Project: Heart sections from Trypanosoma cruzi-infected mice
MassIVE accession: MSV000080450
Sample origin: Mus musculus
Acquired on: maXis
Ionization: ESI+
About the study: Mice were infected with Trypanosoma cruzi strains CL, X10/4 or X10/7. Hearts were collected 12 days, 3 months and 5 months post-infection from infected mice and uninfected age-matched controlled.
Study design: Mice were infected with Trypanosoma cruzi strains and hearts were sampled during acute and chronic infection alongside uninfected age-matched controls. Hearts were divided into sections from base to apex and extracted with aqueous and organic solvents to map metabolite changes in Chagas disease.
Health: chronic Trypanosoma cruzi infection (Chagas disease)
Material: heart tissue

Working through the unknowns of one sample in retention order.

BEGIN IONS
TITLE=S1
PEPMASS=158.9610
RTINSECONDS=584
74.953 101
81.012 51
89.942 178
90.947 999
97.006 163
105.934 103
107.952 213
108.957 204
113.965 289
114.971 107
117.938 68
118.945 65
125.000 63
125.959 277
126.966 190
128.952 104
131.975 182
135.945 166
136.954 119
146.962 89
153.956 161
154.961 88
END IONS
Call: Reads as inorganic or metal-containing ion.

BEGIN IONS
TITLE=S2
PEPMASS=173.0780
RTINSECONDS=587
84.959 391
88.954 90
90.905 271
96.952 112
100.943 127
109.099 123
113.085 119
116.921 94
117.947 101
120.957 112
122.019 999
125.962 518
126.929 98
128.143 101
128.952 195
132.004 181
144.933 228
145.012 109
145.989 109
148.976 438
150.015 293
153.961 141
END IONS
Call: Best ion formula, uncertain: C6H14NaO4+. This spectrum alone may not be enough to confirm it. Much of the strong signal is not assigned to this ion.

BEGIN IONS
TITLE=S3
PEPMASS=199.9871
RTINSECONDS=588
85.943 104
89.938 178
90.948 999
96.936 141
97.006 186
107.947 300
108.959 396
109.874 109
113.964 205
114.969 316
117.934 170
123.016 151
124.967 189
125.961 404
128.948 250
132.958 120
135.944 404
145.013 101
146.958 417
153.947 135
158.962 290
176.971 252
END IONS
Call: Reads as inorganic or metal-containing ion. This scan alone may not settle the call.

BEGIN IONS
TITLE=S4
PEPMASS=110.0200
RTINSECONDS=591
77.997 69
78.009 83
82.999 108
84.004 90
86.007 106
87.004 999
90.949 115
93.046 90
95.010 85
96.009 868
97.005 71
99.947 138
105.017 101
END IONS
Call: Likely magnesium adduct ion: MgC2H7O2Na+. This scan alone may not settle the call.

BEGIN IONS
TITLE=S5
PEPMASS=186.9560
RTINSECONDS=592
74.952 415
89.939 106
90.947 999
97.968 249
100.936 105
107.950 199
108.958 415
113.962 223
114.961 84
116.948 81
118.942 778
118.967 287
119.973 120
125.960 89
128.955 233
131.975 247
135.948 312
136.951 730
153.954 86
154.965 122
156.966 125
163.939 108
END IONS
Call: Reads as inorganic or metal-containing ion.

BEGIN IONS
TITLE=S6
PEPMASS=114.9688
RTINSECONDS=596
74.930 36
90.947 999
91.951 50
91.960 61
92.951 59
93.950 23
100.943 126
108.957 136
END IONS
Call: Reads as inorganic or metal-containing ion.

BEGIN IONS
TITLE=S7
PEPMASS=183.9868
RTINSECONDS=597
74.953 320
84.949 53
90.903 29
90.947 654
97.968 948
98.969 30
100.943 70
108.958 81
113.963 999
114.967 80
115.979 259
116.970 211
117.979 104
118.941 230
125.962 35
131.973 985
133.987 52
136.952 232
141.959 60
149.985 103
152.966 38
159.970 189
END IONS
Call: Reads as inorganic or metal-containing ion.

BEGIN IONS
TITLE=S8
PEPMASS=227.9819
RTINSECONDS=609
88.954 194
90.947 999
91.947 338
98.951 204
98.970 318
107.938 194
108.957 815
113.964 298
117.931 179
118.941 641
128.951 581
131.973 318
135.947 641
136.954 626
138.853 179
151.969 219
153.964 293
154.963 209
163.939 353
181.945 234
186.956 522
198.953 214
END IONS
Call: Reads as inorganic or metal-containing ion. This scan alone may not settle the call.

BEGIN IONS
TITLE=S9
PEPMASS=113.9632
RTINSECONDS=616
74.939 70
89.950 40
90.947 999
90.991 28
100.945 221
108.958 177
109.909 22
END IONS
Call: Reads as inorganic or metal-containing ion.

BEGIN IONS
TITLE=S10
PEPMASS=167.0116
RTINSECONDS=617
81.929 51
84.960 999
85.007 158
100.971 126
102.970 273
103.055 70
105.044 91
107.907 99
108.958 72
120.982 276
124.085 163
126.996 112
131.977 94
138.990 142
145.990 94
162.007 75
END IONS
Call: Reads as inorganic or metal-containing ion. This scan alone may not settle the call.

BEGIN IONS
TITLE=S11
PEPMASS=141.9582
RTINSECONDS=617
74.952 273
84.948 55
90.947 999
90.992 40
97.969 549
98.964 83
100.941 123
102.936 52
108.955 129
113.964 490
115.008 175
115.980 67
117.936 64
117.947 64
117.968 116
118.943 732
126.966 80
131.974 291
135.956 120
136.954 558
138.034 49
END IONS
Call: Reads as inorganic or metal-containing ion.

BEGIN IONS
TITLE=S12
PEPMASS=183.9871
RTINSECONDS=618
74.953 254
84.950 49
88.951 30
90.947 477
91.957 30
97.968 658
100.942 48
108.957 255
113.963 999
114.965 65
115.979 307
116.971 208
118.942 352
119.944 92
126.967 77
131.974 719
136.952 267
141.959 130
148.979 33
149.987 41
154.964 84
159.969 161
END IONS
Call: Reads as inorganic or metal-containing ion.

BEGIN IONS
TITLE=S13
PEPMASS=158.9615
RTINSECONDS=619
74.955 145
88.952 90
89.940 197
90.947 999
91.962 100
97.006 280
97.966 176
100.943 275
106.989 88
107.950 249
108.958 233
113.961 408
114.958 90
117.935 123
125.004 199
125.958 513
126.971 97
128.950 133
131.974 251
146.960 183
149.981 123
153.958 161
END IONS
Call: Reads as inorganic or metal-containing ion.

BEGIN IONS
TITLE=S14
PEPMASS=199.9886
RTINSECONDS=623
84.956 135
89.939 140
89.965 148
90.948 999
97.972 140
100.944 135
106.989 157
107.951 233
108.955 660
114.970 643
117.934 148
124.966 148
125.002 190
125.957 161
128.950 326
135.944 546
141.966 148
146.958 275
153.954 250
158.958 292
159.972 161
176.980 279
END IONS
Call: Reads as inorganic or metal-containing ion.

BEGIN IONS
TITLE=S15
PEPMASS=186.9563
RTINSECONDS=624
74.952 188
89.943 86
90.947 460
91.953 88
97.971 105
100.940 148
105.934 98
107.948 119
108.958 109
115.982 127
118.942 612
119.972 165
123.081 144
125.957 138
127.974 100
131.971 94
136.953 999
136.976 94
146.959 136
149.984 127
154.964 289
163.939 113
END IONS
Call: Reads as inorganic or metal-containing ion.

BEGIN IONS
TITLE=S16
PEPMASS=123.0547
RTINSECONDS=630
78.034 126 C5H4N+ (loss of CH3NO)
79.051 17
80.049 834 C5H6N+ (loss of HNCO)
80.074 28
81.052 26
92.900 18
96.043 192 C5H6NO+ (loss of HCN)
106.029 36 C6H4NO+ (loss of NH3)
120.041 27
123.055 999 precursor
END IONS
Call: [M+H]+ of C6H6N2O, probably Nicotinamide, NC(=O)c1cccnc1.
Chance of each structure for C6H6N2O [M+H]+: Nicotinamide, NC(=O)c1cccnc1 (0.90); something else (0.10)
